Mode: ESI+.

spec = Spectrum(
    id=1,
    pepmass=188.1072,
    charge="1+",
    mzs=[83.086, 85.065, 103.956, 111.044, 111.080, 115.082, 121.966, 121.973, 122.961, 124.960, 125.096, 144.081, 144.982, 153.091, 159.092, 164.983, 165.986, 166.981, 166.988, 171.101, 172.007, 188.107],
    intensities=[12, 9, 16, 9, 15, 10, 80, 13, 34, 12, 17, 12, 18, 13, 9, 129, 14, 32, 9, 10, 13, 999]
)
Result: Fragments with one fitting formula: 159.092 C10H11N2+, 144.081 C10H10N+. No formula scored well. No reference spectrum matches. It comes off at 105 s.

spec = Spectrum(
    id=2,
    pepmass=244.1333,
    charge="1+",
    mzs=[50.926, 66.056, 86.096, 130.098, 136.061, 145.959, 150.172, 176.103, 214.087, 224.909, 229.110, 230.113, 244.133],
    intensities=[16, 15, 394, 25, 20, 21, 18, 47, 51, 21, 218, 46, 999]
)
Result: Ranked ion formulas (unconfirmed): C15H18NO2+ 0.94. If right, neutral C15H17NO2, [M+H]+. Assuming C15H18NO2+: fragment formulas: 214.087 C13H12NO2+, 86.096 C5H12N+. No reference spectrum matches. It comes off at 109 s.

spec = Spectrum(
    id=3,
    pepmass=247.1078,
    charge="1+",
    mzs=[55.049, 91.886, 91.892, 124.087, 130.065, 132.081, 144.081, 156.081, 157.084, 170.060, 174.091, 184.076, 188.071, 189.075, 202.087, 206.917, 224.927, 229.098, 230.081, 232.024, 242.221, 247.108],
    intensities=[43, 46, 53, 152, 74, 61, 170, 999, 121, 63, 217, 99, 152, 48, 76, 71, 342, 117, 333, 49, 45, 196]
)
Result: C13H15N2O3+; most likely C13H14N2O3 as [M+H]+. No structure assigned. It comes off at 110 s.
Structure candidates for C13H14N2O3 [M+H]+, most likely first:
28% O=C(O)C1Cc2c([nH]c3ccccc23)C(CO)N1
4% N-Acetyltryptophan, CC(=O)NC(Cc1c[nH]c2ccccc12)C(=O)O
68% other
Annotated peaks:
130.065 = C9H8N+ (C4H7NO3 lost)
132.081 = C9H10N+ (C4H5NO3 lost)
144.081 = C10H10N+ (C3H5NO3 lost)
156.081 = C11H10N+ (C2H5NO3 lost)
170.060 = C11H8NO+ (C2H7NO2 lost)
174.091 = C11H12NO+ (C2H3NO2 lost)
184.076 = C12H10NO+ (CH5NO2 lost)
188.071 = C11H10NO2+ (C2H5NO lost)
202.087 = C12H12NO2+ (CH3NO lost)
229.098 = C13H13N2O2+ (H2O lost)
230.081 = C13H12NO3+ (NH3 lost)
247.108 = precursor

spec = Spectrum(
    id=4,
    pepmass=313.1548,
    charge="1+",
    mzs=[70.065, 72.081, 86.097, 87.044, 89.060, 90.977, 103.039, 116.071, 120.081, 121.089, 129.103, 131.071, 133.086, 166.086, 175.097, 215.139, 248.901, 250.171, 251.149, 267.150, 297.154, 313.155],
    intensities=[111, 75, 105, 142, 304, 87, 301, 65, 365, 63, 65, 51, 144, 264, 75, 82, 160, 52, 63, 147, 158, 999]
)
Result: C18H21N2O3+; most likely C18H20N2O3 as [M+H]+. No structure assigned. Likely class: Carboxylic acids and derivatives. It comes off at 119 s.
Annotated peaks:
70.065 = C4H8N+
72.081 = C4H10N+
86.097 = C5H12N+
87.044 = C4H7O2+
103.039 = C4H7O3+
116.071 = C5H10NO2+ (C13H11NO lost)
120.081 = C8H10N+ (C10H11NO3 lost)
121.089 = C8H11N+•
129.103 = C6H13N2O+ (C12H8O2 lost)
131.071 = C6H11O3+ (C12H10N2 lost)
166.086 = C9H12NO2+ (C9H9NO lost)
267.150 = C17H19N2O+ (CH2O2 lost)
313.155 = precursor

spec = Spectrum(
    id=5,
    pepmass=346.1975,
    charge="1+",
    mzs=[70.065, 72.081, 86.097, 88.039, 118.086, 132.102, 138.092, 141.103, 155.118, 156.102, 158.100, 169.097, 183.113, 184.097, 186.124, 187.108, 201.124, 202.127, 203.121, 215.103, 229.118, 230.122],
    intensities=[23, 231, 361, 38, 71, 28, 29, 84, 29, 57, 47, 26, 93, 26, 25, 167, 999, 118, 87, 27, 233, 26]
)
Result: Tentatively Asp-Leu-Val, CC(C)CC(NC(=O)C(N)CC(=O)O)C(=O)NC(C(=O)O)C(C)C or a related isomer (C15H27N3O6, [M+H]+). It comes off at 136 s.
Structure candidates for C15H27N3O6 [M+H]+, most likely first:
8% Asp-Leu-Val, CC(C)CC(NC(=O)C(N)CC(=O)O)C(=O)NC(C(=O)O)C(C)C
7% Asp-Ile-Val, CCC(C)C(NC(=O)C(N)CC(=O)O)C(=O)NC(C(=O)O)C(C)C
85% other
Annotated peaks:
72.081 = C4H10N+
86.097 = C5H12N+
118.086 = C5H12NO2+
141.103 = C7H13N2O+
156.102 = C8H14NO2+ (C7H14N2O4 lost)
183.113 = C9H15N2O2+ (C6H13NO4 lost)
187.108 = C8H15N2O3+ (C7H13NO3 lost)
201.124 = C9H17N2O3+ (C6H11NO3 lost)
229.118 = C10H17N2O4+ (C5H11NO2 lost)

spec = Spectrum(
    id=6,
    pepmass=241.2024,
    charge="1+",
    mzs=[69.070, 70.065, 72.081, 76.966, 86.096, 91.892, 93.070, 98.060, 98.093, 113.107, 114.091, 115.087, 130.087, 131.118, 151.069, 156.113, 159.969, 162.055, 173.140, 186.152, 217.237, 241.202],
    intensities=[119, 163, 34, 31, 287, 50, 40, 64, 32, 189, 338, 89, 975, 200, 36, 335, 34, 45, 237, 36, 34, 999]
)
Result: Ion formula C12H25N4O+; adduct and structure open. Likely class: Carboxylic acids and derivatives. It comes off at 138 s.
Annotated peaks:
69.070 = C5H9+ (C7H16N4O lost)
70.065 = C4H8N+ (C8H17N3O lost)
86.096 = C5H12N+ (C7H13N3O lost)
93.070 = C7H9+ (C5H16N4O lost)
98.060 = C5H8NO+ (C7H17N3 lost)
113.107 = C6H13N2+ (C6H12N2O lost)
114.091 = C6H12NO+ (C6H13N3 lost)
115.087 = C5H11N2O+ (C7H14N2 lost)
131.118 = C6H15N2O+ (C6H10N2 lost)
156.113 = C7H14N3O+ (C5H11N lost)
173.140 = C7H17N4O+ (C5H8 lost)
241.202 = precursor

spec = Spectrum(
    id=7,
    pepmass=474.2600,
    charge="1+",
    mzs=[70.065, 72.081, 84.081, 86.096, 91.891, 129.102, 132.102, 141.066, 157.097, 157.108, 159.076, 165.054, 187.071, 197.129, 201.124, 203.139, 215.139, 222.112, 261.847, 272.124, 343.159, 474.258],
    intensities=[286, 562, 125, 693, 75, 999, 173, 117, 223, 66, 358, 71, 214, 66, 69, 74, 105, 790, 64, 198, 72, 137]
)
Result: Likely Di-dihydrocaffeoyl spermidine, O=C(CCc1ccc(O)c(O)c1)NCCCCNCCCNC(=O)CCc1ccc(O)c(O)c1 or a close isomer (C25H35N3O6, [M+H]+). It comes off at 143 s.
Structure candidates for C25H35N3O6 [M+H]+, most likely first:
48% Di-dihydrocaffeoyl spermidine, O=C(CCc1ccc(O)c(O)c1)NCCCCNCCCNC(=O)CCc1ccc(O)c(O)c1
5% NCCCNCCCCN(C(=O)CCc1ccc(O)c(O)c1)C(=O)CCc1ccc(O)c(O)c1
4% NCCCCN(CCCNC(=O)CCc1ccc(O)c(O)c1)C(=O)CCc1ccc(O)c(O)c1
3% NCCCN(CCCCNC(=O)CCc1ccc(O)c(O)c1)C(=O)CCc1ccc(O)c(O)c1
40% other
Annotated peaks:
70.065 = C4H8N+
72.081 = C4H10N+
84.081 = C5H10N+
86.096 = C5H12N+
129.102 = C6H13N2O+
132.102 = C6H14NO2+
141.066 = C6H9N2O2+
157.097 = C7H13N2O2+
159.076 = C6H11N2O3+
165.054 = C9H9O3+
187.071 = C7H11N2O4+
197.129 = C10H17N2O2+
201.124 = C9H17N2O3+
203.139 = C9H19N2O3+
215.139 = C10H19N2O3+
222.112 = C12H16NO3+
272.124 = C11H18N3O5+
474.258 = precursor

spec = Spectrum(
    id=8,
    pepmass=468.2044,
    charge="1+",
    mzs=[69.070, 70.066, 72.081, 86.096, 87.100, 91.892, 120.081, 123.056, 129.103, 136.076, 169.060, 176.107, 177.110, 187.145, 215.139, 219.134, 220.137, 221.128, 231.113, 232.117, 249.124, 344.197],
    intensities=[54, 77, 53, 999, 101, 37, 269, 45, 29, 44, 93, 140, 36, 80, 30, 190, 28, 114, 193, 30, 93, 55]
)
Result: Fragments with one fitting formula: 169.060 C7H9N2O3+, 120.081 C8H10N+, 86.096 C5H12N+, 72.081 C4H10N+, 70.066 C4H8N+, 69.070 C5H9+. Ranked ion formulas (unconfirmed): C25H31N3O4P+ 0.08. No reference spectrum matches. It comes off at 151 s.

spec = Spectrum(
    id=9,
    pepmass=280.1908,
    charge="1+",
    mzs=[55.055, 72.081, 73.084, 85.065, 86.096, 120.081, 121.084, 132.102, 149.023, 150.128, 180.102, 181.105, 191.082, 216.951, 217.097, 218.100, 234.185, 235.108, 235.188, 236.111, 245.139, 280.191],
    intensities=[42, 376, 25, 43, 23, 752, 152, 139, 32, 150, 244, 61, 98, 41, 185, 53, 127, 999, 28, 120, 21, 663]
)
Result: C16H26NO3+; most likely C16H25NO3 as [M+H]+. No structure assigned. It comes off at 166 s.
Annotated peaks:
55.055 = C4H7+
72.081 = C4H10N+
85.065 = C5H9O+ (C11H17NO2 lost)
120.081 = C8H10N+ (C8H16O3 lost)
132.102 = C6H14NO2+ (C10H12O lost)
150.128 = C10H16N+ (C6H10O3 lost)
180.102 = C10H14NO2+ (C6H12O lost)
234.185 = C15H24NO+ (CH2O2 lost)
280.191 = precursor

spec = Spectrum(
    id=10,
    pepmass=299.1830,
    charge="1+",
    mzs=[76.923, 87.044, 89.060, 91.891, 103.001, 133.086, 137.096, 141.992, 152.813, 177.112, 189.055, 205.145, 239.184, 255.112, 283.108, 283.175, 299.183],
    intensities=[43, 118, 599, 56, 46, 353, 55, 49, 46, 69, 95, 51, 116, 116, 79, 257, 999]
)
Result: Fragments with one fitting formula: 133.086 C6H13O3+, 89.060 C4H9O2+, 87.044 C4H7O2+. No formula scored well. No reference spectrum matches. It comes off at 180 s.

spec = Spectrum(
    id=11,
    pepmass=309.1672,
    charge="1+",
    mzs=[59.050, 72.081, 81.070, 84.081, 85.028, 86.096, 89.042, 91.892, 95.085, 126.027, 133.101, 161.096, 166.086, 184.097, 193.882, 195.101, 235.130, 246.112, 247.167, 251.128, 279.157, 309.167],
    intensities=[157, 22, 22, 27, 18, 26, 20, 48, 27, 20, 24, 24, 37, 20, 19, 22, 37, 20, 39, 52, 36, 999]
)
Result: Neutral losses: CH2O to 279.157. Fragments with one fitting formula: 133.101 C10H13+, 95.085 C7H11+, 86.096 C5H12N+, 85.028 C4H5O2+, 84.081 C5H10N+, 81.070 C6H9+, 72.081 C4H10N+, 59.050 C3H7O+. No formula scored well. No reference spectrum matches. It comes off at 186 s.

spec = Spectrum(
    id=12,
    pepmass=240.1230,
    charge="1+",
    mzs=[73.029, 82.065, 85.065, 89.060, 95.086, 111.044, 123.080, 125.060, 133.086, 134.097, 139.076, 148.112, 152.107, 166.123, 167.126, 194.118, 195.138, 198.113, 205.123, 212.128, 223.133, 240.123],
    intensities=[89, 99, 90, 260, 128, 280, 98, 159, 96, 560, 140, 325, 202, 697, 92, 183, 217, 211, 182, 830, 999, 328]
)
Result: Ion formula C12H18NO4+; adduct and structure open. It comes off at 188 s.
Annotated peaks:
73.029 = C3H5O2+ (C9H13NO2 lost)
82.065 = C5H8N+ (C7H10O4 lost)
85.065 = C5H9O+ (C7H9NO3 lost)
89.060 = C4H9O2+ (C8H9NO2 lost)
95.086 = C7H11+ (C5H7NO4 lost)
111.044 = C6H7O2+ (C6H11NO2 lost)
123.080 = C8H11O+ (C4H7NO3 lost)
125.060 = C7H9O2+ (C5H9NO2 lost)
133.086 = C6H13O3+ (C6H5NO lost)
134.097 = C9H12N+ (C3H6O4 lost)
139.076 = C8H11O2+ (C4H7NO2 lost)
148.112 = C10H14N+ (C2H4O4 lost)
152.107 = C9H14NO+ (C3H4O3 lost)
166.123 = C10H16NO+ (C2H2O3 lost)
194.118 = C11H16NO2+ (CH2O2 lost)
198.113 = C10H16NO3+ (C2H2O lost)
212.128 = C11H18NO3+ (CO lost)
240.123 = precursor

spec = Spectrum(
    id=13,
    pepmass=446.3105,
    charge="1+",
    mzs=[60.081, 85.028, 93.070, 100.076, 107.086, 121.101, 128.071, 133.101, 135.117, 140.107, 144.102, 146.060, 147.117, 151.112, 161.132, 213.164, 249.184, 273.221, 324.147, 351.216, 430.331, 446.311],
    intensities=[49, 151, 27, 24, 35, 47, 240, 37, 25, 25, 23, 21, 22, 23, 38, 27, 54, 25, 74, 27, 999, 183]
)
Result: Fragments with one fitting formula: 128.071 C6H10NO2+, 85.028 C4H5O2+. No formula scored well. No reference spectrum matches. It comes off at 204 s.

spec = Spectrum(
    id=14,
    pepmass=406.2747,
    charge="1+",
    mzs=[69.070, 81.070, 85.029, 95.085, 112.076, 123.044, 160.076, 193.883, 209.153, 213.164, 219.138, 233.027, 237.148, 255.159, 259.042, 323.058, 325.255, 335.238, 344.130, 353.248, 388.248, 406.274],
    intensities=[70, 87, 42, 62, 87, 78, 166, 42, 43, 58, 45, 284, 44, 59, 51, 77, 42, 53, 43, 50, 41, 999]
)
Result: Fragments with one fitting formula: 123.044 C7H7O2+, 112.076 C6H10NO+, 95.085 C7H11+, 85.029 C4H5O2+, 81.070 C6H9+, 69.070 C5H9+. No formula scored well. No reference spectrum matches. It comes off at 217 s.

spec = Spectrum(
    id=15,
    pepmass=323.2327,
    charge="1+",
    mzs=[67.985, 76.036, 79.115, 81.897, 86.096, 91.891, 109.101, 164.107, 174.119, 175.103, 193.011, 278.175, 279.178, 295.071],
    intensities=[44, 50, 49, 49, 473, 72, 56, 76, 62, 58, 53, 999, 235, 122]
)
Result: Neutral losses: C2H7N to 278.175. Fragments with one fitting formula: 164.107 C10H14NO+, 109.101 C8H13+, 86.096 C5H12N+. Ranked ion formulas (unconfirmed): C18H31N2O3+ 0.34. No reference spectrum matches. It comes off at 221 s.

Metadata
Organism: Homo sapiens
Acquired on: Q Exactive
Study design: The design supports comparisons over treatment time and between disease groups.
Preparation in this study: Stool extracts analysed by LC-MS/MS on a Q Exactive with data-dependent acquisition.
Sample: time: week 14; clinical group: ulcerative colitis; material: feces
Data set: Untargeted Metabolomics Samples UCSD
